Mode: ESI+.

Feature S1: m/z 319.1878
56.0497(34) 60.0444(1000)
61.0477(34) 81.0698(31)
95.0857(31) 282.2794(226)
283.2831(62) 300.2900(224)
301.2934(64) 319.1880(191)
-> Best ion formula, uncertain: C17H28NaO4+. Another ion of the same compound would help confirm this. Much of the strong signal is not assigned to this ion. The spectrum may be mixed. Eluted at 249 s. Collision energy 30.

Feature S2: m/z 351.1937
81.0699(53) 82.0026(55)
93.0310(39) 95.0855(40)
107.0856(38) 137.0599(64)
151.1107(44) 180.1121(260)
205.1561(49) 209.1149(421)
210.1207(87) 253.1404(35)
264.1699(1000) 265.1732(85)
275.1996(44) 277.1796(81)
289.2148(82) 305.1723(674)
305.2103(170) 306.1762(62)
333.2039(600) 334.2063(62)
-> Best ion formula, uncertain: C18H32KO4+. Another ion of the same compound would help confirm this. The spectrum may be mixed. Eluted at 242 s. Collision energy 30.

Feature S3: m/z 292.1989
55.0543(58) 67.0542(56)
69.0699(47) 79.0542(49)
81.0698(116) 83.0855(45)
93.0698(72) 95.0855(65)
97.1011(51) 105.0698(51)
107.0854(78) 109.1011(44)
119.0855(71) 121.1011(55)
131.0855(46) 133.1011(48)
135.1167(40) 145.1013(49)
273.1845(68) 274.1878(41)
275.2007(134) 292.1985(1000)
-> Ion formula C18H27O3+; adduct and structure open. The selected precursor is its M+1 isotope peak. Eluted at 254 s. Collision energy 30.

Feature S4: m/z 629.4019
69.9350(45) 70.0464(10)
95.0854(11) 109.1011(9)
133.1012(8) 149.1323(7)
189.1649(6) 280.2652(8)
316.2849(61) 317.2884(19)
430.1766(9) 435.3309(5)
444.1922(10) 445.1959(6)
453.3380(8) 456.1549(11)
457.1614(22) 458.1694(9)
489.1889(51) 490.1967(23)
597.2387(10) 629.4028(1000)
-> Ion formula C35H58NaO8+; adduct and structure open. Another ion of the same compound would help confirm this. The spectrum may be mixed. Eluted at 242 s. Collision energy 30.

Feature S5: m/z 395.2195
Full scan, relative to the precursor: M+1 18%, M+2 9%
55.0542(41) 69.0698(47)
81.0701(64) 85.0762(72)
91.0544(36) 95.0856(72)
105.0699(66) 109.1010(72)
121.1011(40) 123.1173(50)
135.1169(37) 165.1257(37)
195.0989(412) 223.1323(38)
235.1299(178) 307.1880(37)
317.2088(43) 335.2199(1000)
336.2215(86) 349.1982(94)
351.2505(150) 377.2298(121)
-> Ion formula C20H36KO5+; adduct and structure open. Another ion of the same compound would help confirm this. Eluted at 248 s. Collision energy 30.

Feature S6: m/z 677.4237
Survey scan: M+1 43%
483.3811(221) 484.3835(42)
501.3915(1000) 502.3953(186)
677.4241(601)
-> Likely formula C36H62O10 ([M+Na]+, ion C36H62NaO10+). Eluted at 247 s. Collision energy 30.
Peak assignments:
483.3811 C30H52NaO3+
501.3915 C30H54NaO4+
677.4241 precursor

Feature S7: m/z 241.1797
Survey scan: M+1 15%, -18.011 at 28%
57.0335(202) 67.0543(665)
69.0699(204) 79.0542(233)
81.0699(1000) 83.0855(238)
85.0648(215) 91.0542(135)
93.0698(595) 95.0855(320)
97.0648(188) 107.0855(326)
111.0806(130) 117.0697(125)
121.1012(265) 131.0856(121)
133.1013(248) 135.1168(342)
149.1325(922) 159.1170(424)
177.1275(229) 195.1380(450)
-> A weak lead: FA 12:2;O ethyl ester, C14H24O3, [M+H]+. Eluted at 248 s. Collision energy 30.
Peak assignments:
57.0335 C3H5O+
67.0543 C5H7+
69.0699 C5H9+
79.0542 C6H7+
81.0699 C6H9+
83.0855 C6H11+
85.0648 C5H9O+
91.0542 C7H7+
93.0698 C7H9+
95.0855 C7H11+
97.0648 C6H9O+
107.0855 C8H11+
111.0806 C7H11O+
117.0697 C9H9+
121.1012 C9H13+
131.0856 C10H11+
135.1168 C10H15+
149.1325 C11H17+ (C3H8O3 lost)
159.1170 C12H15+ (C2H10O3 lost)
177.1275 C12H17O+ (C2H8O2 lost)
195.1380 C12H19O2+ (C2H6O lost)

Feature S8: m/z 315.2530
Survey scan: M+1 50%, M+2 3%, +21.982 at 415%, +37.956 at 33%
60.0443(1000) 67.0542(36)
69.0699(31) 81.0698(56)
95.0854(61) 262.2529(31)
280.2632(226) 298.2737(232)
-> Small ions: 95.0854 C7H11+, 81.0698 C6H9+, 60.0443 C2H6NO+. Eluted at 244 s. Collision energy 30.

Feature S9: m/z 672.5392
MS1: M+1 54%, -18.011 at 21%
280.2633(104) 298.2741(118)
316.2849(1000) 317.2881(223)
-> Best ion formula, uncertain: C38H74NO8+. A better scan would help confirm this. Eluted at 241 s. Collision energy 30.
Peak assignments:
280.2633 C18H34NO+
298.2741 C18H36NO2+
316.2849 C18H38NO3+

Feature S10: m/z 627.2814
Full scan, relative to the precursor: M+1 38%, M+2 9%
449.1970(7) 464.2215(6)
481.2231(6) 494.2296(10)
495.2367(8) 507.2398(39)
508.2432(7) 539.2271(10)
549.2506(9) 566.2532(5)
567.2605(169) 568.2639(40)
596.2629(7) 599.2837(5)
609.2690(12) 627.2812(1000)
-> Likely formula C35H38N4O7 ([M+H]+, ion C35H39N4O7+). Eluted at 249 s. Collision energy 30.
Peak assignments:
494.2296 C27H32N3O6+
495.2367 C29H35O7+
539.2271 C31H31N4O5+ (C4H8O2 lost)
549.2506 C33H33N4O4+ (C2H6O3 lost)
567.2605 C33H35N4O5+ (C2H4O2 lost)
609.2690 C35H37N4O6+ (H2O lost)
627.2812 precursor
Possible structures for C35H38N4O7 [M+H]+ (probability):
CCC1c2cc3[nH]c4c(c3C)C(=O)C(O)(C(=O)OC)c4c3nc(cc4[nH]c(cc(n2)C1C)c(C(C)=O)c4C)C(C)C3CCC(=O)O 0.42
none of these 0.58

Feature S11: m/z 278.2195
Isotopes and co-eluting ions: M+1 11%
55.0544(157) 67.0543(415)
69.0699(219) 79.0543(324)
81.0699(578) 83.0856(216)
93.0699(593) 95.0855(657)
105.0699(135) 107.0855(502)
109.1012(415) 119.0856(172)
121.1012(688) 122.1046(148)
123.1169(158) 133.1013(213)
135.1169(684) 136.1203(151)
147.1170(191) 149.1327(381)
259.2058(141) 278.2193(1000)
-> Ion formula C18H29O2+; adduct and structure open. The selected precursor is its M+1 isotope peak. Eluted at 252 s. Collision energy 30.

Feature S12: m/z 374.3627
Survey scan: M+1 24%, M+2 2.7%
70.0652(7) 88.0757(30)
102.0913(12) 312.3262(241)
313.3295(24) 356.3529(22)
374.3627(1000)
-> Tentatively 2-[hexadecyl-[2-(2-hydroxyethoxy)ethyl]amino]ethanol, CCCCCCCCCCCCCCCCN(CCO)CCOCCO or a related isomer (C22H47NO3, [M+H]+). Eluted at 252 s. Collision energy 30.
Peak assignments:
88.0757 C4H10NO+
102.0913 C5H12NO+
312.3262 C20H42NO+ (C2H6O2 lost)
356.3529 C22H46NO2+ (H2O lost)
374.3627 precursor
Possible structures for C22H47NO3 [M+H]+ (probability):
2-[hexadecyl-[2-(2-hydroxyethoxy)ethyl]amino]ethanol, CCCCCCCCCCCCCCCCN(CCO)CCOCCO 0.61
none of these 0.39

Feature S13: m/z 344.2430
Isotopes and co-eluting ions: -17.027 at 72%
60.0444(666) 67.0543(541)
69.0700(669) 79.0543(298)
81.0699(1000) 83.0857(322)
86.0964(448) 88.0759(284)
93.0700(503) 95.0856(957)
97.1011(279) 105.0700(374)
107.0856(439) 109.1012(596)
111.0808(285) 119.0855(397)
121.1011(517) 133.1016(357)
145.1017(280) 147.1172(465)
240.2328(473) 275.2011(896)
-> Best ion formula, uncertain: C18H34NO5+. Eluted at 254 s. Collision energy 30.
Peak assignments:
60.0444 C2H6NO+
67.0543 C5H7+
69.0700 C5H9+
79.0543 C6H7+
81.0699 C6H9+
83.0857 C6H11+
86.0964 C5H12N+
88.0759 C4H10NO+
93.0700 C7H9+
95.0856 C7H11+
97.1011 C7H13+
105.0700 C8H9+
107.0856 C8H11+
109.1012 C8H13+
111.0808 C7H11O+
119.0855 C9H11+
121.1011 C9H13+
133.1016 C10H13+
145.1017 C11H13+
147.1172 C11H15+
240.2328 C15H30NO+

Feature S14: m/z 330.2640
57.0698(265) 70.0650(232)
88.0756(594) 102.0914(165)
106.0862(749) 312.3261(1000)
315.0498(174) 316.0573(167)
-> Best ion formula, uncertain: C18H36NO4+. The spectrum may be mixed. Eluted at 254 s. Collision energy 30.
Peak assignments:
57.0698 C4H9+

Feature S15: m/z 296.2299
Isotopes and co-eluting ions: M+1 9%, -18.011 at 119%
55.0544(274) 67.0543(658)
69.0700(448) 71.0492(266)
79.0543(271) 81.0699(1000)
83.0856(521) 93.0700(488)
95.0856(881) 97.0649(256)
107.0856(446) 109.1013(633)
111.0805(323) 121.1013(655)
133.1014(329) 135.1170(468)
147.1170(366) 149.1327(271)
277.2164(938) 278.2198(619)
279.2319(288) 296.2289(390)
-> Ion formula C18H31O3+; adduct and structure open. The selected precursor is its M+1 isotope peak. Eluted at 251 s. Collision energy 30.

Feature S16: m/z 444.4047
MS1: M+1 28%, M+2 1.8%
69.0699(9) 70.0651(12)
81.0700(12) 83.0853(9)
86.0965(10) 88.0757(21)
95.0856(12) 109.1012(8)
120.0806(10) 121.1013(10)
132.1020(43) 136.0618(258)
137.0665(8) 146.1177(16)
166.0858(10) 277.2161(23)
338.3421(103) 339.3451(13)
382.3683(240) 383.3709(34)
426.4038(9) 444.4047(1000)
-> Best ion formula, uncertain: C26H54NO4+. This spectrum alone may not be enough to confirm it. Eluted at 255 s. Collision energy 30.
Peak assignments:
70.0651 C4H8N+
81.0700 C6H9+
88.0757 C4H10NO+
95.0856 C7H11+
132.1020 C6H14NO2+
146.1177 C7H16NO2+
338.3421 C22H44NO+
382.3683 C24H48NO2+ (C2H6O2 lost)
444.4047 precursor
Possible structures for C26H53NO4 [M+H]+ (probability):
CCCCCCCCC=CCCCCCCCCN(CCOCCO)CCOCCO 0.40
none of these 0.60

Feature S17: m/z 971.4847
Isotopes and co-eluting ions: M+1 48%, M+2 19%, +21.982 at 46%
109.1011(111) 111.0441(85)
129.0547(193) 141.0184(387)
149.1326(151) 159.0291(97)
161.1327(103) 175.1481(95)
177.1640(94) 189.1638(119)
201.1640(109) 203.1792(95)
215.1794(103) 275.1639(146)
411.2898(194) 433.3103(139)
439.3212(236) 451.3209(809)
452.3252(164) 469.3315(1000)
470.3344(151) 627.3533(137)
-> Tentatively CC1OC(OC2C(OC3C(OC4CCC5(C)C(CCC6(C)C5CC=C5C7CC(C)(C(=O)O)CC(=O)C7(C)CCC56C)C4(C)CO)OC(C(=O)O)C(O)C3O)OC(CO)C(O)C2O)C(O)C(O)C1O or a related isomer (C48H74O20, [M+H]+). Eluted at 245 s. Collision energy 30.
Peak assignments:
109.1011 C8H13+
111.0441 C6H7O2+
129.0547 C6H9O3+
141.0184 C6H5O4+
149.1326 C11H17+
159.0291 C6H7O5+
161.1327 C12H17+
175.1481 C13H19+
177.1640 C13H21+
189.1638 C14H21+
201.1640 C15H21+
203.1792 C15H23+
215.1794 C16H23+
275.1639 C17H23O3+
411.2898 C27H39O3+
433.3103 C30H41O2+
439.3212 C29H43O3+
451.3209 C30H43O3+
469.3315 C30H45O4+
627.3533 C36H51O9+

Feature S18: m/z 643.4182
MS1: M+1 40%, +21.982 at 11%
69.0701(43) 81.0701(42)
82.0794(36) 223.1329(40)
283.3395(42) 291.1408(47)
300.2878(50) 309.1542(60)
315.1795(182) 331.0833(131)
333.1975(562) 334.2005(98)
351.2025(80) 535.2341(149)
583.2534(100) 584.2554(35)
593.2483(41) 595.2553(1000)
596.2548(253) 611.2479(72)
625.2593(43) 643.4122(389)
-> Best ion formula, uncertain: C36H60NaO8+. Another ion of the same compound would help confirm this. Much of the strong signal is not assigned to this ion. Eluted at 250 s. Collision energy 30.

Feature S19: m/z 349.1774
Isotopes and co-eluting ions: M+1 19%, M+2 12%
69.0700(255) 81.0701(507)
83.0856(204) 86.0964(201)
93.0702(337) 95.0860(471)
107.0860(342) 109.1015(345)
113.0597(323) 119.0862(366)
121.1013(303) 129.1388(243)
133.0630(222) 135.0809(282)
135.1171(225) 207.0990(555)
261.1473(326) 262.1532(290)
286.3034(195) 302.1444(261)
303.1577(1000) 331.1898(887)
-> Small ions: 135.1171 C10H15+, 135.0809 C9H11O+, 129.1388 C7H17N2+, 121.1013 C9H13+, 119.0862 C9H11+, 113.0597 C6H9O2+, 109.1015 C8H13+, 107.0860 C8H11+, 95.0860 C7H11+, 93.0702 C7H9+, 86.0964 C5H12N+, 83.0856 C6H11+, 81.0701 C6H9+, 69.0700 C5H9+. Often a marker: 86.0964 (leucine or isoleucine immonium); isomers are possible. Eluted at 246 s. Collision energy 30.

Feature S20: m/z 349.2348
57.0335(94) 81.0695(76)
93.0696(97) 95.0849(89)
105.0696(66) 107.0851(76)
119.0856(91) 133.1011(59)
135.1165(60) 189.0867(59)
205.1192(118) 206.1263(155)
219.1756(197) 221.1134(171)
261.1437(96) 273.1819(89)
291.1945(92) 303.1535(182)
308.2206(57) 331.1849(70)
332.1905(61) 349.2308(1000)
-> Ion formula C19H34NaO4+; adduct and structure open. Another ion of the same compound would help confirm this. The spectrum may be mixed. Eluted at 254 s. Collision energy 30.

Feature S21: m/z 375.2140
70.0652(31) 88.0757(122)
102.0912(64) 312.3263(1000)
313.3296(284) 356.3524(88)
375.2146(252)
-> Best ion formula, uncertain: C20H32NaO5+. A better scan would help confirm this. The spectrum may be mixed. Eluted at 251 s. Collision energy 30.

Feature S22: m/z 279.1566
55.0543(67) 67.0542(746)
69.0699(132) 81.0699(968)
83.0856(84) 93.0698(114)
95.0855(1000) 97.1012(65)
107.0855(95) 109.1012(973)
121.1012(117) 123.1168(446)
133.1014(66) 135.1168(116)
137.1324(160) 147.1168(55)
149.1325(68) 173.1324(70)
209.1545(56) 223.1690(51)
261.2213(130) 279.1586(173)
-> Best ion formula, uncertain: C14H24NaO4+. The spectrum may be mixed. Eluted at 254 s. Collision energy 30.
Peak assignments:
55.0543 C4H7+
67.0542 C5H7+
69.0699 C5H9+
81.0699 C6H9+
83.0856 C6H11+
93.0698 C7H9+
95.0855 C7H11+
97.1012 C7H13+
107.0855 C8H11+
109.1012 C8H13+
121.1012 C9H13+
123.1168 C9H15+
133.1014 C10H13+
135.1168 C10H15+
137.1324 C10H17+
147.1168 C11H15+
149.1325 C11H17+
173.1324 C13H17+
209.1545 C13H21O2+ (CH3NaO2 lost)
279.1586 precursor

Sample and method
Organism or sample type: Medicago sativa (alfalfa silage)
Acquired on: Thermo Orbitrap Exploris 120
Material: alfalfa silage
Method: positive mode
Treatment: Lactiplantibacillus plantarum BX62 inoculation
This injection: sample source: BX62 Silage; chromatography: Reversed phase; Phenomenex Kinetex HILIC (50 x 2.1 mm, 2.6 μm)
Data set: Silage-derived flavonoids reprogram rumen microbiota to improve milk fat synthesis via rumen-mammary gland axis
